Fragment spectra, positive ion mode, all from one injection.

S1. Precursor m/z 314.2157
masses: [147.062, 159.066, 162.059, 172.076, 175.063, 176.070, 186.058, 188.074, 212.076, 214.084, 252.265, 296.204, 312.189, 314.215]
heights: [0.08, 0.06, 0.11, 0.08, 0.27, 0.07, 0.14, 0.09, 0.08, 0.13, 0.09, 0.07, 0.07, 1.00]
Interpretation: Best ion formula, uncertain: C20H28NO2+. This scan alone may not settle the call. Eluted at 502 s.

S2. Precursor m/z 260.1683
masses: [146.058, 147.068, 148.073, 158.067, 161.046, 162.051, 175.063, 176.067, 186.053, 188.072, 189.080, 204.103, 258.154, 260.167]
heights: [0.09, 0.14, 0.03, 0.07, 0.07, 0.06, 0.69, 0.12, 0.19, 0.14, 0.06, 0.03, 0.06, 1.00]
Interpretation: Likely calcium adduct ion: CaC15H26N+. This scan alone may not settle the call. Eluted at 474 s.

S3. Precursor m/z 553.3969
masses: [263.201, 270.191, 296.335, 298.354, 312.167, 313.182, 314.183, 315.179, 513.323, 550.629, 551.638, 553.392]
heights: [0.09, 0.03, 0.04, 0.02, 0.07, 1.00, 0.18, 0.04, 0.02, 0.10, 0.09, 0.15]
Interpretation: Best ion formula, uncertain: C30H58NaO5S+. Eluted at 464 s.
Structure candidates for C30H58O5S [M+Na]+, most likely first: Didodecyl 3,3'-sulphinylbispropionate, CCCCCCCCCCCCOC(=O)CC[S+]([O-])CCC(=O)OCCCCCCCCCCCC (37%) | none of these (63%)

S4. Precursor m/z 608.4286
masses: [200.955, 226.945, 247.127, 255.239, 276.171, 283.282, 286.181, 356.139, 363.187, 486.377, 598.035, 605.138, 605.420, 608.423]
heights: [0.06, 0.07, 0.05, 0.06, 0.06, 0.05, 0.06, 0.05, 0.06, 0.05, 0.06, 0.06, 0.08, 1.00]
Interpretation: Best ion formula, uncertain: C31H63NO8P+. This scan alone may not settle the call. Eluted at 489 s.

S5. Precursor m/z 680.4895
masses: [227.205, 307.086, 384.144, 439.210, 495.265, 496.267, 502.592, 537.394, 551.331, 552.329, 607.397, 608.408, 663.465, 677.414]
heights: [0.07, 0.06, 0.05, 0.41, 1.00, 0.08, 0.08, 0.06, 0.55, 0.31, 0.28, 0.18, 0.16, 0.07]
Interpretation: Best ion formula, uncertain: C42H67NO4P+. This scan alone may not settle the call. Eluted at 450 s.
Assigned peaks: 495.265 C30H40O4P+ | 551.331 C34H48O4P+ | 552.329 C33H47NO4P+ | 607.397 C38H56O4P+ (loss of C4H11N)

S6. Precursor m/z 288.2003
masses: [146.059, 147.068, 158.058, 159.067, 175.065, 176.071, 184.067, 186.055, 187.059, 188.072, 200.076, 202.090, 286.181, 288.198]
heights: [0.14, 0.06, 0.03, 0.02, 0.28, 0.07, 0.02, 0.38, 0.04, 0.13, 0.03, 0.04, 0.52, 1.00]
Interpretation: Likely calcium adduct ion: CaC17H30N+. Eluted at 476 s.

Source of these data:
Source: Pseudomonas aeruginosa
Acquired on: microTOF LC
Extract: ethyl acetate/methanol
Strain: PA14
Genotype: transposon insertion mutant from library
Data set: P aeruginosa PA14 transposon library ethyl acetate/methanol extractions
